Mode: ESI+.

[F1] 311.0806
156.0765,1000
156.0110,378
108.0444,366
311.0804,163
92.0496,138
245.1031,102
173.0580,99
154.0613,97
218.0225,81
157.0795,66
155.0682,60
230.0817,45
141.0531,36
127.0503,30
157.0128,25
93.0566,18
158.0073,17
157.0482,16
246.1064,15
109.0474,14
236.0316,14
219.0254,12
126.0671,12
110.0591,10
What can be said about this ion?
[M+H]+ of C12H14N4O4S, probably Sulfadimethoxine, COc1cc(NS(=O)(=O)c2ccc(N)cc2)nc(OC)n1. Class: Benzene and substituted derivatives. RT = 265 s.
Candidates for C12H14N4O4S [M+H]+, with the chance of each: 79% Sulfadimethoxine, COc1cc(NS(=O)(=O)c2ccc(N)cc2)nc(OC)n1; 9% sulphamoprine, COc1cc(OC)nc(NS(=O)(=O)c2ccc(N)cc2)n1; 5% Sulfadoxine, COc1ncnc(NS(=O)(=O)c2ccc(N)cc2)c1OC; 7% something else
Peak formulas, by exact mass: 92.0496: C6H6N+ from *c1ccc(N)cc1; 108.0444: C6H6NO+; 154.0613: C6H8N3O2+ from *Nc1cc(OC)nc(OC)n1; 156.0110: C6H6NO2S+ from *S(=O)(=O)c1ccc(N)cc1; 156.0765: C6H10N3O2+ from *Nc1cc(OC)nc(OC)n1; 218.0225: C6H8N3O4S+ from *S(=O)(=O)Nc1cc(OC)nc(OC)n1; 245.1031: C12H13N4O2+ loss of H2O2S; 311.0804: precursor

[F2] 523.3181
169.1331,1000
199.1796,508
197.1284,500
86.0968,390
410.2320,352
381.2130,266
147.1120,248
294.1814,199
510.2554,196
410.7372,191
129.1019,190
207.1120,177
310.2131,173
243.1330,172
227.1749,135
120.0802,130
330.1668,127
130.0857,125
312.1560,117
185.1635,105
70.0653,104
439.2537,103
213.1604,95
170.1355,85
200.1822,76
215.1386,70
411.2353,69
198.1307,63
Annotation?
Small ions: 147.1120 C6H15N2O2+, 120.0802 C8H10N+, 86.0968 C5H12N+, 70.0653 C4H8N+. Commonly read as 86.0968 (leucine or isoleucine immonium), though other structures fit. RT = 267 s

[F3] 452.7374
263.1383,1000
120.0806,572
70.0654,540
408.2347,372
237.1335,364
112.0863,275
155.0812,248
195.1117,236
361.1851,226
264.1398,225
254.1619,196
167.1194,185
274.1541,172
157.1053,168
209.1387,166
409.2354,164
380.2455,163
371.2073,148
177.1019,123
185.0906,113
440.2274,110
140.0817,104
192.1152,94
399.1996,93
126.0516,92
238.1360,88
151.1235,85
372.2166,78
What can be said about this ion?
Small ions: 151.1235 C9H15N2+, 140.0817 C6H10N3O+, 120.0806 C8H10N+, 112.0863 C5H10N3+, 70.0654 C4H8N+. Commonly read as 120.0806 (phenylalanine immonium), 70.0654 (proline immonium), though other structures fit. RT = 242 s

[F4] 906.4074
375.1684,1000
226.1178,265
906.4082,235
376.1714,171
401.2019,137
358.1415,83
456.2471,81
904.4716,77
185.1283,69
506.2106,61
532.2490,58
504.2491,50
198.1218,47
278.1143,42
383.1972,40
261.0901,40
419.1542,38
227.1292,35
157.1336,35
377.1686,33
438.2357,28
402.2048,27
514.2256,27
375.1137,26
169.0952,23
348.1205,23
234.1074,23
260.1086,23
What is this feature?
Tentatively CSCCC(NC(=O)C(CCC(N)=O)NC(=O)C1CCCN1C(=O)C(CCSC)NC(=O)C(CC(=O)O)NC(=O)C(NC(=O)C(CC(C)C)NC(=O)C(C)N)C(C)O)C(=O)O or a related isomer (C37H63N9O13S2, [M+H]+). RT = 239 s.
Candidates for C37H63N9O13S2 [M+H]+, with the chance of each: 40% CSCCC(NC(=O)C(CCC(N)=O)NC(=O)C1CCCN1C(=O)C(CCSC)NC(=O)C(CC(=O)O)NC(=O)C(NC(=O)C(CC(C)C)NC(=O)C(C)N)C(C)O)C(=O)O; 3% CSCCC(NC(=O)C(CCC(N)=O)NC(=O)C1CCCN1C(=O)C(CCSC)NC(=O)C(CC(=O)O)NC(=O)C(NC(=O)C(C)NC(=O)C(N)CC(C)C)C(C)O)C(=O)O (in silico); 57% something else
Peak formulas, by exact mass: 185.1283: C9H17N2O2+; 906.4082: precursor

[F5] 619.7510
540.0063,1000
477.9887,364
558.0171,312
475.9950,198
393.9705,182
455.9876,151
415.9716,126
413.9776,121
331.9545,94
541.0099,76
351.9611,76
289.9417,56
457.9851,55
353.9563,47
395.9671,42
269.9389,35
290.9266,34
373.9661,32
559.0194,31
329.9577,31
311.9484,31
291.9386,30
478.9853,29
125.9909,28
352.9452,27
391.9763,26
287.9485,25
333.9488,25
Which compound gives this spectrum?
Reads as inorganic or metal-containing ion. RT = 259 s

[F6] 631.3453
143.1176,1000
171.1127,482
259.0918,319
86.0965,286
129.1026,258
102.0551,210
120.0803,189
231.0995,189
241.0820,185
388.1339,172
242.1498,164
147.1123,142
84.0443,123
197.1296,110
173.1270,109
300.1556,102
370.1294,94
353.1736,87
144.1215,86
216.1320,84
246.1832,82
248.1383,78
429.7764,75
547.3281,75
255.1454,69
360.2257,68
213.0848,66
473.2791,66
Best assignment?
Small ions: 171.1127 C8H15N2O2+, 147.1123 C6H15N2O2+, 129.1026 C6H13N2O+, 120.0803 C8H10N+, 102.0551 C4H8NO2+, 86.0965 C5H12N+, 84.0443 C4H6NO+. Commonly read as 120.0803 (phenylalanine immonium), 86.0965 (leucine or isoleucine immonium), though other structures fit. RT = 259 s

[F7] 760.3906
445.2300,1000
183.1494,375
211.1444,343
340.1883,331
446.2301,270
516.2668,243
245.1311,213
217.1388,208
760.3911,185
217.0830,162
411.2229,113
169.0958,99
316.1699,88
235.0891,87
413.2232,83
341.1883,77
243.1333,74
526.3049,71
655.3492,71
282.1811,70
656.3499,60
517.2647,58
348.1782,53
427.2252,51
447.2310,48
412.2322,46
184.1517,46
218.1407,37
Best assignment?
Ion C33H58N7O11S+, likely [M+H]+ of C33H57N7O11S; structure open. Class: Polypeptides. RT = 234 s.
Peak formulas, by exact mass: 183.1494: C10H19N2O+; 211.1444: C11H19N2O2+; 217.0830: C9H9N6O+; 235.0891: C12H15N2OS+; 243.1333: C11H19N2O4+; 282.1811: C14H24N3O3+; 427.2252: C21H35N2O5S+; 655.3492: C30H51N6O8S+; 760.3911: precursor

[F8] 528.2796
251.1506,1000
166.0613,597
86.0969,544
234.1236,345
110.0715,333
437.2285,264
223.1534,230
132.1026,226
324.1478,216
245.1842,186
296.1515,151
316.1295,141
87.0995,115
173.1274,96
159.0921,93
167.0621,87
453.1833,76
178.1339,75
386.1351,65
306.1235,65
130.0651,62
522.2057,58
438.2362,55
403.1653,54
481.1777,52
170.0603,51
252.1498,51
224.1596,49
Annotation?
Small ions: 132.1026 C6H14NO2+, 130.0651 C9H8N+, 86.0969 C5H12N+. Commonly read as 86.0969 (leucine or isoleucine immonium), though other structures fit. RT = 257 s

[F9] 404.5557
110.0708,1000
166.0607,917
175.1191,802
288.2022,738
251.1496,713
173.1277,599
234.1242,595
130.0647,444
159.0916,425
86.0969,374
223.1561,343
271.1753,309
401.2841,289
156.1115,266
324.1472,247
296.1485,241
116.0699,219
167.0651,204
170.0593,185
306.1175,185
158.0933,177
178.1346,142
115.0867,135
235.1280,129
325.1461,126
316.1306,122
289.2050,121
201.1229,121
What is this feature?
Small ions: 159.0916 C10H11N2+, 130.0647 C9H8N+, 116.0699 C5H10NO2+, 115.0867 C5H11N2O+, 110.0708 C5H8N3+, 86.0969 C5H12N+. Commonly read as 159.0916 (tryptophan immonium), 130.0647 (indole methylene), 110.0708 (histidine immonium), though other structures fit. RT = 237 s

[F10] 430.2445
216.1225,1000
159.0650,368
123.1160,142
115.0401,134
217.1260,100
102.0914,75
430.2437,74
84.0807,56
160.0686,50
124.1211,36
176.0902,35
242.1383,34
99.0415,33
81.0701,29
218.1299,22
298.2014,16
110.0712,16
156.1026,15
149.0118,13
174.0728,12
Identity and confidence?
[M+H]+ of C21H35NO8, probably COC(=O)CCC(=O)OCCN1C(C)(C)CC(OC(=O)CCC(=O)OC)CC1(C)C. Class: Carboxylic acids and derivatives. RT = 239 s.
Candidates for C21H35NO8 [M+H]+, with the chance of each: 78% COC(=O)CCC(=O)OCCN1C(C)(C)CC(OC(=O)CCC(=O)OC)CC1(C)C; 22% something else
Peak formulas, by exact mass: 84.0807: C5H10N+ tetrahydropyridinium (piperidine type); 102.0914: C5H12NO+; 123.1160: C9H15+; 159.0650: C7H11O4+ from *CCOC(=O)CCC(=O)OC; 216.1225: C10H18NO4+; 430.2437: precursor

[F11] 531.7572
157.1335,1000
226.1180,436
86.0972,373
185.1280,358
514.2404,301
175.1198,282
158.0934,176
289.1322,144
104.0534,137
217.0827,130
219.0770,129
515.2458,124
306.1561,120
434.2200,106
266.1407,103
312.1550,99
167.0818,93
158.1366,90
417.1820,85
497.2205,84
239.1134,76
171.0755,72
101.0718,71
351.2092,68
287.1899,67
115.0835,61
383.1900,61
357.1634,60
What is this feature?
Small ions: 171.0755 C7H11N2O3+, 157.1335 C8H17N2O+. RT = 221 s

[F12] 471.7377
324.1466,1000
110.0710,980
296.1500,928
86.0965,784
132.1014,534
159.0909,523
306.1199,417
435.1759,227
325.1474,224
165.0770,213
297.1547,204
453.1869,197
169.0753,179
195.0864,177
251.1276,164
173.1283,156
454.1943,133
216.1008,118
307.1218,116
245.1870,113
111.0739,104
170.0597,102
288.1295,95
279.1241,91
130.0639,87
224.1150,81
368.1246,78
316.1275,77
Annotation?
Small ions: 159.0909 C10H11N2+, 110.0710 C5H8N3+, 86.0965 C5H12N+. Commonly read as 159.0909 (tryptophan immonium), 110.0710 (histidine immonium), 86.0965 (leucine or isoleucine immonium), though other structures fit. RT = 240 s

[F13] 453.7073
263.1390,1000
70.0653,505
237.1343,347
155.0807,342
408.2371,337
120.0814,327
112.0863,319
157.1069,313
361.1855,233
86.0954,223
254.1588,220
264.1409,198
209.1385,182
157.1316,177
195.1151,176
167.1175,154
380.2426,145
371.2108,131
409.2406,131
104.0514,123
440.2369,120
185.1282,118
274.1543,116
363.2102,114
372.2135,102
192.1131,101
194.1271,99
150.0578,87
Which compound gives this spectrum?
Small ions: 120.0814 C8H10N+, 112.0863 C5H10N3+, 70.0653 C4H8N+. Commonly read as 120.0814 (phenylalanine immonium), 70.0653 (proline immonium), though other structures fit. RT = 240 s

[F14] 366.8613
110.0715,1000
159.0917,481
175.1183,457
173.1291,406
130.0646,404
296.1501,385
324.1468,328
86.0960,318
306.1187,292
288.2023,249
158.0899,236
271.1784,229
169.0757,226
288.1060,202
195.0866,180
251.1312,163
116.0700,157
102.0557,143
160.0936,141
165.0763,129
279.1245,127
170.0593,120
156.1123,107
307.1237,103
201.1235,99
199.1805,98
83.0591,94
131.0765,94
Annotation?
Small ions: 159.0917 C10H11N2+, 156.1123 C7H14N3O+, 130.0646 C9H8N+, 116.0700 C5H10NO2+, 102.0557 C4H8NO2+, 86.0960 C5H12N+. Commonly read as 159.0917 (tryptophan immonium), 130.0646 (indole methylene), 86.0960 (leucine or isoleucine immonium), though other structures fit. RT = 222 s

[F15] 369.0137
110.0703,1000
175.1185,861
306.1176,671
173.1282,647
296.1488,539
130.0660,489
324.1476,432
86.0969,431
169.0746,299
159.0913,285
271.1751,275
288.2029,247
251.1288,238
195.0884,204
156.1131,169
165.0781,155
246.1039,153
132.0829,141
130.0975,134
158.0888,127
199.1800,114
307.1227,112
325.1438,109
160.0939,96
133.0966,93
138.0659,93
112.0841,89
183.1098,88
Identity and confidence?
Small ions: 159.0913 C10H11N2+, 138.0659 C6H8N3O+, 133.0966 C5H13N2O2+, 110.0703 C5H8N3+, 86.0969 C5H12N+. Commonly read as 159.0913 (tryptophan immonium), 110.0703 (histidine immonium), 86.0969 (leucine or isoleucine immonium), though other structures fit. RT = 223 s

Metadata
Organism: Homo sapiens
Acquired on: maXis
Aids status: non-AIDS
Material: blood plasma
Clinical group: HIV+, Never MDD
Project: HNRC Plasma Samples - HIV+ and Control Patients - U19
